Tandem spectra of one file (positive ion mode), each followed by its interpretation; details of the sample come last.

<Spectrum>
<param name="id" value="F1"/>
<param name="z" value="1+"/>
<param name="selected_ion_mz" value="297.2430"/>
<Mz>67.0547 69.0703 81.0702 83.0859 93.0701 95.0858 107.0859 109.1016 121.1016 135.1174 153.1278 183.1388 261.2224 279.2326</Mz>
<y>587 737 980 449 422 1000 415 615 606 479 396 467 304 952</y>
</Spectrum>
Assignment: A weak lead: FA 18:2;O, C18H32O3, [M+H]+. Confidence 0.62. Retention 5.9 min.
Fragment ions: 67.0547: C5H7+ | 69.0703: C5H9+ | 81.0702: C6H9+ | 83.0859: C6H11+ | 93.0701: C7H9+ | 95.0858: C7H11+ | 107.0859: C8H11+ | 109.1016: C8H13+ | 121.1016: C9H13+ | 135.1174: C10H15+ | 153.1278: C10H17O+ | 183.1388: C11H19O2+ | 261.2224: C18H29O+ (2 H2O lost) | 279.2326: C18H31O2+ (H2O lost)

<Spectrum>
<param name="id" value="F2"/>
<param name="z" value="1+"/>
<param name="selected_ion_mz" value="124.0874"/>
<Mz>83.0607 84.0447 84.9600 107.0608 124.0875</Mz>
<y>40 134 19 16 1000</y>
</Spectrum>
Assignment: Best ion formula, uncertain: C6H10N3+. Retention 6.0 min.

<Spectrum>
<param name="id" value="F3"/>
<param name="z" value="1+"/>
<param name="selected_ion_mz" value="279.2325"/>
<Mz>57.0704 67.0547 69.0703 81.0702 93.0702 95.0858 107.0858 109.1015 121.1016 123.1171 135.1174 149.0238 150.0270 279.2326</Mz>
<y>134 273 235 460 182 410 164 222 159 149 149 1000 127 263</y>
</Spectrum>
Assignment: Composition C18H31O2+; not identified further. Class: Fatty Acyls. Confidence 1.00. Retention 5.9 min.
Fragment ions: 57.0704: C4H9+ | 67.0547: C5H7+ | 69.0703: C5H9+ | 81.0702: C6H9+ | 93.0702: C7H9+ | 95.0858: C7H11+ | 107.0858: C8H11+ | 109.1015: C8H13+ | 121.1016: C9H13+ | 123.1171: C9H15+ | 135.1174: C10H15+ | 279.2326: C18H31O2+ precursor

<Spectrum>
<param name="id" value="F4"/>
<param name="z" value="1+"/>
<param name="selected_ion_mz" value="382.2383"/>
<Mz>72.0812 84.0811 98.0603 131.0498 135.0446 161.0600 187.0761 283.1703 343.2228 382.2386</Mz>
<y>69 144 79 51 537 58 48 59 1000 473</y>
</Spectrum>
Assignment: C24H32NO3+; most likely C24H31NO3 as [M+H]+. No structure assigned. Retention 6.1 min.

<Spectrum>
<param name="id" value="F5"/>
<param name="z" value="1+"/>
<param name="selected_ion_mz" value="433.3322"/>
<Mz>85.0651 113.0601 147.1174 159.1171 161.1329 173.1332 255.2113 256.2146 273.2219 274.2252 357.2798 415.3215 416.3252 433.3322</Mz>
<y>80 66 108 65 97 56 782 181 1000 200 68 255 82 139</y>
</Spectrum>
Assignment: [M+H]+ of C27H44O4; a weak lead is Barbourgenin, CC1C2C(CC3C4CCC5CC(O)CCC5(C)C4CCC32C)OC12CCC(CO)CO2 or something close to it. Confidence 0.50. Retention 5.9 min.
Fragment ions: 85.0651: C5H9O+ | 113.0601: C6H9O2+ | 147.1174: C11H15+ | 159.1171: C12H15+ | 161.1329: C12H17+ | 173.1332: C13H17+ | 255.2113: C19H27+ | 273.2219: C19H29O+ | 357.2798: C24H37O2+ (C3H8O2 lost) | 415.3215: C27H43O3+ (H2O lost) | 433.3322: C27H45O4+ precursor

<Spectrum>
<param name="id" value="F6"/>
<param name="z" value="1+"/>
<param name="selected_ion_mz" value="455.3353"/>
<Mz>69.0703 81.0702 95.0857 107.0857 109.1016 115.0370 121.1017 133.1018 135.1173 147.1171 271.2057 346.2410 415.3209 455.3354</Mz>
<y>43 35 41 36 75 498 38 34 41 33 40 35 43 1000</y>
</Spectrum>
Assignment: C24H48NaO6+; most likely C24H48O6 as [M+Na]+. No structure assigned. Class: Fatty Acyls. This scan alone may not settle the call. Confidence 0.93. Retention 5.9 min.
Fragment ions: 69.0703: C5H9+ | 81.0702: C6H9+ | 95.0857: C7H11+ | 107.0857: C8H11+ | 109.1016: C8H13+ | 115.0370: C3H8NaO3+ | 121.1017: C9H13+ | 133.1018: C10H13+ | 135.1173: C10H15+ | 147.1171: C11H15+ | 455.3354: C24H48NaO6+ precursor

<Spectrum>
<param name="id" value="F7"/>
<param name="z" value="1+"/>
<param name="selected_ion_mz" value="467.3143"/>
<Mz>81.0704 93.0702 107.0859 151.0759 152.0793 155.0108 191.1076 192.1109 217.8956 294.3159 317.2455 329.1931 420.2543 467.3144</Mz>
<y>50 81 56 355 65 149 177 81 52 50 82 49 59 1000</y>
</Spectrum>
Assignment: C28H44NaO4+; most likely C28H44O4 as [M+Na]+. No structure assigned. This scan alone may not settle the call. Confidence 0.70. Retention 5.9 min.
Fragment ions: 81.0704: C6H9+ | 93.0702: C7H9+ | 107.0859: C8H11+ | 151.0759: C9H11O2+ | 191.1076: C12H15O2+ | 317.2455: C19H34NaO2+ | 467.3144: C28H44NaO4+ precursor

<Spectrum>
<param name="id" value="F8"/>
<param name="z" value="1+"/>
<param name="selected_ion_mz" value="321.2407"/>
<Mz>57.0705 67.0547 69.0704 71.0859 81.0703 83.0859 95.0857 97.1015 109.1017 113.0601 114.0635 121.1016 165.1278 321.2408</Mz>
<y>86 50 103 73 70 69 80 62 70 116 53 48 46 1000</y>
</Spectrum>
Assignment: Best ion formula, uncertain: C18H34NaO3+. This scan alone may not settle the call. Confidence 0.88. Retention 6.0 min.
Candidates for C18H34O3 [M+Na]+, with the chance of each: FA 18:1+1O, CCCCCCCCC1OC1CCCCCCCC(=O)O: 0.23 | not listed: 0.77
Fragment ions: 57.0705: C4H9+ | 67.0547: C5H7+ | 69.0704: C5H9+ | 71.0859: C5H11+ | 81.0703: C6H9+ | 83.0859: C6H11+ | 95.0857: C7H11+ | 97.1015: C7H13+ | 109.1017: C8H13+ | 113.0601: C6H9O2+ | 121.1016: C9H13+ | 165.1278: C11H17O+ | 321.2408: C18H34NaO3+ precursor

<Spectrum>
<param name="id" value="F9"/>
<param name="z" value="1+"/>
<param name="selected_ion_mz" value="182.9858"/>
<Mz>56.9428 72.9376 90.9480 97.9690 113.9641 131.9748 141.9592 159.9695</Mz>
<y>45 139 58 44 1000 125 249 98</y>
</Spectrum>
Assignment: Reads as inorganic or metal-containing ion. Confidence 0.80. Retention 6.1 min.

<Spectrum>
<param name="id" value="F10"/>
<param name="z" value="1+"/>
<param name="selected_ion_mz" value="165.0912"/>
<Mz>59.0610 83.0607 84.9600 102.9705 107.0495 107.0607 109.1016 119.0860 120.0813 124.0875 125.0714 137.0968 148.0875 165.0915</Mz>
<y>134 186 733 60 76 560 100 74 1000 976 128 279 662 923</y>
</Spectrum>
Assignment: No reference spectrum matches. No formula scored well. Mass differences fit CO to 137.0968. Low-mass fragments fit 148.0875 C8H10N3+, 137.0968 C9H13O+, 125.0714 C6H9N2O+, 124.0875 C6H10N3+, 120.0813 C8H10N+, 119.0860 C9H11+, 109.1016 C8H13+, 107.0607 C6H7N2+, 107.0495 C7H7O+, 59.0610 C2H7N2+. Commonly read as 120.0813 (phenylalanine immonium), though other structures fit. Retention 5.9 min.

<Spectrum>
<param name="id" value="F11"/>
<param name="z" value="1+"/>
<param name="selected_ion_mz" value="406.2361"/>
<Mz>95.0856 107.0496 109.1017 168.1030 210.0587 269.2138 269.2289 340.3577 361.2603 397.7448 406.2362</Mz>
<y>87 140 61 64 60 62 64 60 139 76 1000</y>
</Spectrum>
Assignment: [M+Na]+ of C24H33NO3; a weak lead is guineensine, CC(C)CNC(=O)C=CC=CCCCCCCC=Cc1ccc2c(c1)OCO2 or something close to it. Class: Benzodioxoles. This ion alone may not settle the call. Confidence 0.64. Retention 6.2 min.
Fragment ions: 95.0856: C7H11+ | 107.0496: C7H7O+ | 109.1017: C8H13+ | 168.1030: C9H14NO2+ | 269.2138: C19H27N+• | 406.2362: C24H33NNaO3+ precursor

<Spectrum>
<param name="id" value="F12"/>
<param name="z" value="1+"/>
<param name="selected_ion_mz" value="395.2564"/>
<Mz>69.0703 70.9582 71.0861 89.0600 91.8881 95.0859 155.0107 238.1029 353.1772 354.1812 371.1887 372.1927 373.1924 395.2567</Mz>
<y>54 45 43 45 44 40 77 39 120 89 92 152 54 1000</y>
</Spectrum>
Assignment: Composition C24H36NaO3+; not identified further. This ion alone may not settle the call. Retention 6.0 min.

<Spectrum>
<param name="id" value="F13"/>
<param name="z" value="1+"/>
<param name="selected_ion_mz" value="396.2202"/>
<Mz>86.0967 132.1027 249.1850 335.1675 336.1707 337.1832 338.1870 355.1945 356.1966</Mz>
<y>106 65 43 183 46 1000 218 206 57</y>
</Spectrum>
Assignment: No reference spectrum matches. No formula scored well. Low-mass fragments fit 132.1027 C6H14NO2+, 86.0967 C5H12N+. Retention 5.9 min.

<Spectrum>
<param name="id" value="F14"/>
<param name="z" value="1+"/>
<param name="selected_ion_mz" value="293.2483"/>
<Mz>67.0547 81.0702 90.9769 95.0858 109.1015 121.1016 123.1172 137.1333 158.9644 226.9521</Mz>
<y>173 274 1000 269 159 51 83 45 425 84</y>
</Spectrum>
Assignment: Composition C19H33O2+; not identified further. Much of the strong signal is not assigned to this ion. Retention 6.1 min.

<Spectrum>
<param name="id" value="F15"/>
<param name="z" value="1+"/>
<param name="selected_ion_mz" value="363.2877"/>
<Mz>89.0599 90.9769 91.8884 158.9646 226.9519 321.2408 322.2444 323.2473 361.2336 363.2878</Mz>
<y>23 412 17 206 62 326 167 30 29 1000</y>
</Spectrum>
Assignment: C21H40NaO3+; most likely C21H40O3 as [M+Na]+. No structure assigned. Retention 6.0 min.

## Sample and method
Organism or sample type: Homo sapiens
Mass spectrometer: Q Exactive
Study design: NIST research-grade test materials of homogenized human fecal material (vegan and omnivore; lyophilized and aqueous) were analysed by untracked LC-MS/MS in positive mode. The design compares material types and sample preparation protocols, with blanks and QC mixes run alongside.
Preparation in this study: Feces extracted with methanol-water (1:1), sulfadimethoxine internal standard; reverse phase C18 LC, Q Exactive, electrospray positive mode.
Material form: aqueous
Extract: methanol-water (1:1)
Material: feces
Method: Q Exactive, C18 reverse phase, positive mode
Treatment: vegan diet
Title: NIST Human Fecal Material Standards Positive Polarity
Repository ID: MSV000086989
